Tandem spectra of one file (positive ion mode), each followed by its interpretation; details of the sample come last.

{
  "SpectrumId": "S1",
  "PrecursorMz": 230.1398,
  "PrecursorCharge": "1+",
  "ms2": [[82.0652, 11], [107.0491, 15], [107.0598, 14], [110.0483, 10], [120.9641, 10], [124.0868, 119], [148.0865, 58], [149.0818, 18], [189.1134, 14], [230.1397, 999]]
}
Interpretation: The ion is C12H16N5+. Likely class: Diazines. This scan alone may not settle the call. RT = 189 s.
Peaks:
m/z 230.1397 C12H16N5+ (precursor)
m/z 189.1134 C10H13N4+ (C2H3N lost)
m/z 149.0818 C7H9N4+ (C5H7N lost)
m/z 148.0865 C8H10N3+ (C4H6N2 lost)
m/z 124.0868 C6H10N3+
m/z 107.0598 C6H7N2+
m/z 82.0652 C5H8N+

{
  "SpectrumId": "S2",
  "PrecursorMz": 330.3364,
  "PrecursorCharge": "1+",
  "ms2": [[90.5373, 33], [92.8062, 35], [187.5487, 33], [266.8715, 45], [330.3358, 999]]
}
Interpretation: Tentative composition C20H44NO2+. This scan alone may not settle the call. RT = 197 s

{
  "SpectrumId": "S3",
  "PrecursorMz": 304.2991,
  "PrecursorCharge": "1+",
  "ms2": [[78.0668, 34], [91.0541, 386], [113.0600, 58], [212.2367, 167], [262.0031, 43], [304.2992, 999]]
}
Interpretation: Tentatively Benzododecinium, CCCCCCCCCCCC[N+](C)(C)Cc1ccccc1 or a related isomer (C21H38N, [M]+). Likely class: Benzene and substituted derivatives. RT = 160 s.
Peaks:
m/z 304.2992 C21H38N+ (precursor)
m/z 212.2367 C14H30N+ (C7H8 lost)
m/z 91.0541 C7H7+
Chance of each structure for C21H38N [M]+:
Benzododecinium, CCCCCCCCCCCC[N+](C)(C)Cc1ccccc1 (55%)
other (45%)

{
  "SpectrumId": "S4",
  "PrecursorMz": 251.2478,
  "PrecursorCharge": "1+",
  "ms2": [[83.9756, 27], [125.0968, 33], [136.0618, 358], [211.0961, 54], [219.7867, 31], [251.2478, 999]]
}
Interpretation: Tentative composition C16H31N2+. RT = 206 s

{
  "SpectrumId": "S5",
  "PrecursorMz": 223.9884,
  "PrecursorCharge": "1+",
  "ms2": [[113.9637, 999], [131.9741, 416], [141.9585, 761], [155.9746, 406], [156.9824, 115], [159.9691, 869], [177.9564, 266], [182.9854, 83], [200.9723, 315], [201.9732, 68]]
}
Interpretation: Reads as inorganic or metal-containing ion. RT = 171 s

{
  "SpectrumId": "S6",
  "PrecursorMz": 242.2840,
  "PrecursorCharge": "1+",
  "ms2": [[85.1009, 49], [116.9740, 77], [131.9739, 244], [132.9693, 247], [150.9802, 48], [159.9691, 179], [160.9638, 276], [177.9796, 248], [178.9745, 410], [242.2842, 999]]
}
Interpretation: Reads as inorganic or metal-containing ion. RT = 192 s

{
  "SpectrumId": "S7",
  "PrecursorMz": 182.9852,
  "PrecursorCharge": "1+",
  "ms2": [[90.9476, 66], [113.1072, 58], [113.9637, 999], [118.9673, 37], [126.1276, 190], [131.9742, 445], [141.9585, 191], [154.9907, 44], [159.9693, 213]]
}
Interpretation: Reads as inorganic or metal-containing ion. RT = 222 s

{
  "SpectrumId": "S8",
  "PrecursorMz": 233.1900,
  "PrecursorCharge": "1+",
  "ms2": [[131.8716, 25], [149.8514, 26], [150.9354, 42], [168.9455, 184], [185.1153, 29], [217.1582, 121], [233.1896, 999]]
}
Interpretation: The ion is C16H25O+. This scan alone may not settle the call. RT = 187 s

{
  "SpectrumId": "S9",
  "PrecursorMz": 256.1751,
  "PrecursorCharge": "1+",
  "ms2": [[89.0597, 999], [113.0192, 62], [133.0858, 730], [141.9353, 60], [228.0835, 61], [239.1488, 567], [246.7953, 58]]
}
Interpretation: Likely pentaethylene glycol, OCCOCCOCCOCCOCCO or a close isomer (C10H22O6, [M+NH4]+). Likely class: Organooxygen compounds. RT = 174 s.
Peaks:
m/z 239.1488 C10H23O6+ (NH3 lost)
m/z 133.0858 C6H13O3+
m/z 89.0597 C4H9O2+
Chance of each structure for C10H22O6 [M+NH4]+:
pentaethylene glycol, OCCOCCOCCOCCOCCO (45%)
other (55%)

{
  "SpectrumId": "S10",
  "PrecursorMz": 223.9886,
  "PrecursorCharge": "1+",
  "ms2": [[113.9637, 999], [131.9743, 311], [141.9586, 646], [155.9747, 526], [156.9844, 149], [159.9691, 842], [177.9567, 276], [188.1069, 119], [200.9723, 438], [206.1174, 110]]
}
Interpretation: Reads as inorganic or metal-containing ion. RT = 220 s

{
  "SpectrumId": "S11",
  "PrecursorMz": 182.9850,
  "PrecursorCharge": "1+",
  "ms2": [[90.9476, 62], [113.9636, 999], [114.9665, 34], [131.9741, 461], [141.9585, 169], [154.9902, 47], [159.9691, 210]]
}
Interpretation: Reads as inorganic or metal-containing ion. RT = 191 s

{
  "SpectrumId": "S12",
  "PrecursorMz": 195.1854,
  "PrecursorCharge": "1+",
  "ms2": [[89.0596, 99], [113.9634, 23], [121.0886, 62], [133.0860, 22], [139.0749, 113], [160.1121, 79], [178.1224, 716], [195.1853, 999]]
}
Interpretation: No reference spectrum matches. Formula: undetermined. RT = 212 s

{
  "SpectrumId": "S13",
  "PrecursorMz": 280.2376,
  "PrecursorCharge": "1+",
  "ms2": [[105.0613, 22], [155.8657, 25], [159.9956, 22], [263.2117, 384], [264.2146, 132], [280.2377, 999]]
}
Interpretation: Ion C16H30N3O+, likely [M+H]+ of C16H29N3O; structure open. This scan alone may not settle the call. RT = 234 s.
Peaks:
m/z 280.2377 C16H30N3O+ (precursor)
m/z 263.2117 C16H27N2O+ (NH3 lost)

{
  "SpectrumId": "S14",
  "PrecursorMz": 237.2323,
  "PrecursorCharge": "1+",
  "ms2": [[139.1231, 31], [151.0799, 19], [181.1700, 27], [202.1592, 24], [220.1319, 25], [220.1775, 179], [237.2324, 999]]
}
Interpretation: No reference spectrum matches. Formula: undetermined. Losses from the precursor: C4H8 to 181.1700. Small ions: 139.1231 C8H15N2+. RT = 203 s

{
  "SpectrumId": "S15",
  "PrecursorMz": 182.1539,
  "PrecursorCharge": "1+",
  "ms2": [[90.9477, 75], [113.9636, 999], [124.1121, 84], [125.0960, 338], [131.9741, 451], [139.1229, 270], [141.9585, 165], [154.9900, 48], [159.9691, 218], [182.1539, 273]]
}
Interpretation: Tentative composition C11H20NO+. Much of the strong signal is not assigned to this ion. RT = 213 s

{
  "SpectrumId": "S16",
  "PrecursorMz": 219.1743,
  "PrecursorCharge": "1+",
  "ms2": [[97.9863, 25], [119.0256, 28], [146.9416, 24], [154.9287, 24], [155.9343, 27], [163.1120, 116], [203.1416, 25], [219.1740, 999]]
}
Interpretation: Tentative composition C15H23O+. RT = 208 s

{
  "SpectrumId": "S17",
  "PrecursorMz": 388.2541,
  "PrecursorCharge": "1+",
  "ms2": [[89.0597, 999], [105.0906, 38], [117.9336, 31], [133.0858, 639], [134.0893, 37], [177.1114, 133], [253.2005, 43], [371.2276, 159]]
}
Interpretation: Tentatively Octaethylene glycol, OCCOCCOCCOCCOCCOCCOCCOCCO (C16H34O9, [M+NH4]+). Likely class: Organooxygen compounds. RT = 199 s.
Peaks:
m/z 371.2276 C16H35O9+ (NH3 lost)
m/z 177.1114 C8H17O4+
m/z 133.0858 C6H13O3+
m/z 89.0597 C4H9O2+
Chance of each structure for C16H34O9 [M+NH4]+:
Octaethylene glycol, OCCOCCOCCOCCOCCOCCOCCOCCO (70%)
other (30%)

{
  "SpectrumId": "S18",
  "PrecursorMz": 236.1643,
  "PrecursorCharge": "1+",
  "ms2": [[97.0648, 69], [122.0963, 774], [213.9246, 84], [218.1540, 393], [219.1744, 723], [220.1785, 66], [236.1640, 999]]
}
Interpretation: Ion C14H22NO2+, likely [M+H]+ of C14H21NO2; structure open. RT = 228 s.
Peaks:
m/z 236.1640 C14H22NO2+ (precursor)
m/z 218.1540 C14H20NO+ (H2O lost)
m/z 122.0963 C8H12N+
m/z 97.0648 C6H9O+

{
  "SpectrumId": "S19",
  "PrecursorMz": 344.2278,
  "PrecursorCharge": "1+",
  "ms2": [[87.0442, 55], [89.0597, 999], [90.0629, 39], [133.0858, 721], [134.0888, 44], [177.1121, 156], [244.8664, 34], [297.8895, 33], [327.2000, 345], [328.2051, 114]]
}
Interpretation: Tentatively heptaethylene glycol, OCCOCCOCCOCCOCCOCCOCCO (C14H30O8, [M+NH4]+). Likely class: Organooxygen compounds. RT = 181 s.
Peaks:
m/z 327.2000 C14H31O8+ (NH3 lost)
m/z 177.1121 C8H17O4+
m/z 133.0858 C6H13O3+
m/z 89.0597 C4H9O2+
m/z 87.0442 C4H7O2+
Chance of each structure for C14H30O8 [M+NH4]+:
heptaethylene glycol, OCCOCCOCCOCCOCCOCCOCCO (67%)
other (33%)

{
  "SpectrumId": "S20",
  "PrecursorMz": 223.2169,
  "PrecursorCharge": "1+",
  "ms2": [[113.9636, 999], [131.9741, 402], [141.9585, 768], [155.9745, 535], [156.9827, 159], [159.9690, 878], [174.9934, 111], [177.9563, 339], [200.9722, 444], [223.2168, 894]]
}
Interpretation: The ion is C14H27N2+. Another ion of the same compound would help confirm this. Much of the strong signal is not assigned to this ion. RT = 208 s

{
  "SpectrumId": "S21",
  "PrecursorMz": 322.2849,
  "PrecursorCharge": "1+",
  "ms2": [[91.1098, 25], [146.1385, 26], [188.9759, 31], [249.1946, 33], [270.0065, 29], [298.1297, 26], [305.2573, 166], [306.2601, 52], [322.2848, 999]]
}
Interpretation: The ion is C19H36N3O+. This scan alone may not settle the call. RT = 213 s

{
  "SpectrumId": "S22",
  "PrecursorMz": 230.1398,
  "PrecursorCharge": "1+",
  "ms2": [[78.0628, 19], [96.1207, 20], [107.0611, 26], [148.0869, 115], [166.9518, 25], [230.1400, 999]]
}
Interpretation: Tentative composition C12H16N5+. RT = 159 s.
Peaks:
m/z 230.1400 C12H16N5+ (precursor)
m/z 148.0869 C8H10N3+ (C4H6N2 lost)
m/z 107.0611 C6H7N2+

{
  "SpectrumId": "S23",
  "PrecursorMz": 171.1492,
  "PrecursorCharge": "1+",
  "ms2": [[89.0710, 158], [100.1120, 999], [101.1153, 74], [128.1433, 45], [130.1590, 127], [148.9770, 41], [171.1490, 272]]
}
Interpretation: Ion C9H19N2O+, likely [M+H]+ of C9H18N2O; structure open. RT = 221 s.
Peaks:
m/z 171.1490 C9H19N2O+ (precursor)
m/z 128.1433 C8H18N+ (HNCO lost)
m/z 100.1120 C6H14N+ (C3H5NO lost)
m/z 89.0710 C3H9N2O+ (C6H10 lost)
Chance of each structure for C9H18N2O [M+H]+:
2-amino-N-cyclohexylpropanamide, CC(N)C(=O)NC1CCCCC1 (11%)
1-Cyclohexyl-3-ethylurea, CCNC(=O)NC1CCCCC1 (11%)
other (78%)

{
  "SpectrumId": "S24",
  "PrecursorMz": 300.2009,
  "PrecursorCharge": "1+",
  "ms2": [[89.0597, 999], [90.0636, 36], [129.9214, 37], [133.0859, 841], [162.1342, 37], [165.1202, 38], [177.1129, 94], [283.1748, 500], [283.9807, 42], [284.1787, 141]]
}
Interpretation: Likely Hexaethylene glycol, OCCOCCOCCOCCOCCOCCO (C12H26O7, [M+NH4]+). Likely class: Organooxygen compounds. RT = 168 s.
Peaks:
m/z 283.1748 C12H27O7+ (NH3 lost)
m/z 133.0859 C6H13O3+
m/z 89.0597 C4H9O2+
Chance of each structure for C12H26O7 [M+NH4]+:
Hexaethylene glycol, OCCOCCOCCOCCOCCOCCO (71%)
other (29%)

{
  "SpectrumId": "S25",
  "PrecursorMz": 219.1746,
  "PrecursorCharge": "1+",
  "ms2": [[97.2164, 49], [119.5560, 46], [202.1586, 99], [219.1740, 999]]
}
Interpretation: Tentative composition C15H23O+. This scan alone may not settle the call. RT = 193 s

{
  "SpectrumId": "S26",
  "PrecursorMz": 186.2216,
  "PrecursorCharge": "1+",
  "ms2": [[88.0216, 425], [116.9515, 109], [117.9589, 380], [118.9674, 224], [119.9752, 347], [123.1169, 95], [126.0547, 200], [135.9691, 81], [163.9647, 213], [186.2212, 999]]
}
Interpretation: Tentative composition C12H28N+. This scan alone may not settle the call. Much of the strong signal is not assigned to this ion. RT = 215 s

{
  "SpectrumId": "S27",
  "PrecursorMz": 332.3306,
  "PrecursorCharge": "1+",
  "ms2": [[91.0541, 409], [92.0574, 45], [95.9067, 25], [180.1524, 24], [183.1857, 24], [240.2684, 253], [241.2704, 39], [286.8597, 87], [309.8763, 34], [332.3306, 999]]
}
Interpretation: Likely Benzyl-dimethyl-tetradecylammonium, CCCCCCCCCCCCCC[N+](C)(C)Cc1ccccc1 or a close isomer (C23H42N, [M]+). Likely class: Benzene and substituted derivatives. RT = 186 s.
Peaks:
m/z 332.3306 C23H42N+ (precursor)
m/z 240.2684 C16H34N+ (C7H8 lost)
m/z 91.0541 C7H7+
Chance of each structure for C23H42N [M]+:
Benzyl-dimethyl-tetradecylammonium, CCCCCCCCCCCCCC[N+](C)(C)Cc1ccccc1 (90%)
other (10%)

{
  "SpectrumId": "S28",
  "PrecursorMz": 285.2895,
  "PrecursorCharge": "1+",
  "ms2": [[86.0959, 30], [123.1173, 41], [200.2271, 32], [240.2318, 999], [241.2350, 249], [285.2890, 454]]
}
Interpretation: Ion C17H37N2O+, likely [M+H]+ of C17H36N2O; structure open. RT = 229 s.
Peaks:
m/z 285.2890 C17H37N2O+ (precursor)
m/z 240.2318 C15H30NO+ (C2H7N lost)
m/z 123.1173 C9H15+
Chance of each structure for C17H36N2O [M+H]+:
N-[2-(dimethylamino)ethyl]tridecanamide, CCCCCCCCCCCCC(=O)NCCN(C)C (37%)
N-[3-(Dimethylamino)propyl]dodecanamide, CCCCCCCCCCCC(=O)NCCCN(C)C (12%)
N-[3-(ethylamino)propyl]dodecanamide, CCCCCCCCCCCC(=O)NCCCNCC (7%)
other (44%)

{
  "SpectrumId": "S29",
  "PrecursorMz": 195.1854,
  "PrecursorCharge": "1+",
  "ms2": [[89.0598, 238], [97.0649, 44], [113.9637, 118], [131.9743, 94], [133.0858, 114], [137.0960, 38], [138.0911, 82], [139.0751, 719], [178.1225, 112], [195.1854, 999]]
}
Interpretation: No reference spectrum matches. Formula: undetermined. RT = 188 s

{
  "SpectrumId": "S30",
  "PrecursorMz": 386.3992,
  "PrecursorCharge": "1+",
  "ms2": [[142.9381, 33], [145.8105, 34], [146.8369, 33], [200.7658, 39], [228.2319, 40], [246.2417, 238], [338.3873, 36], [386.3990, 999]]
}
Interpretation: The ion is C24H52NO2+. RT = 206 s

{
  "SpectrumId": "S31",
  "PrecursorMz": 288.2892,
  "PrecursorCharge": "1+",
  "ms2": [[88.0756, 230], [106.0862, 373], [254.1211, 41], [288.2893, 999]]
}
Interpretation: The ion is C17H38NO2+. RT = 193 s.
Peaks:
m/z 288.2893 C17H38NO2+ (precursor)
m/z 106.0862 C4H12NO2+
m/z 88.0756 C4H10NO+
Chance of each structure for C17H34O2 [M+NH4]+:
Methyl hexadecanoate, CCCCCCCCCCCCCCCC(=O)OC (30%)
FA 17:0, CCCCCCCCCCCCCCCCC(=O)O (16%)
other (54%)

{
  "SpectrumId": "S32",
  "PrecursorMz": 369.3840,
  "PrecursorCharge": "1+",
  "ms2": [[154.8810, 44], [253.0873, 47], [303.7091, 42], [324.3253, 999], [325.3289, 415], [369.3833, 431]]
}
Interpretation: Ion C23H49N2O+, likely [M+H]+ of C23H48N2O; structure open. RT = 218 s.
Peaks:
m/z 369.3833 C23H49N2O+ (precursor)
m/z 324.3253 C21H42NO+ (C2H7N lost)
Chance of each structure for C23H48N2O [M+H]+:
Stearamidopropyl dimethylamine, CCCCCCCCCCCCCCCCCC(=O)NCCCN(C)C (41%)
N-[3-(dimethylamino)propyl]-16-methylheptadecanamide, CC(C)CCCCCCCCCCCCCCC(=O)NCCCN(C)C (13%)
N-[1-(dimethylamino)propan-2-yl]octadecanamide, CCCCCCCCCCCCCCCCCC(=O)NC(C)CN(C)C (8%)
other (38%)

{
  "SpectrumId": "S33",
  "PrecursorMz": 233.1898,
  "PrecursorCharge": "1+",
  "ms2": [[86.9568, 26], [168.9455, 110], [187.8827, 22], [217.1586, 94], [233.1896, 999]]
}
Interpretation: The ion is C16H25O+. This scan alone may not settle the call. RT = 211 s

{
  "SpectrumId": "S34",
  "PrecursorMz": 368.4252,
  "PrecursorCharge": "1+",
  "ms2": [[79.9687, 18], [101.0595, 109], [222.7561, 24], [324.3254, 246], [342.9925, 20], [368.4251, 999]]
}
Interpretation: Tentative composition C25H54N+. RT = 212 s

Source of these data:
Acquired on: Q Exactive
Run type: blank
Method: HILIC positive DDA Q Exactive
Project: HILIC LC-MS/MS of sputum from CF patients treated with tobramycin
Keywords: Cystic fibrosis, HILIC, Sputum
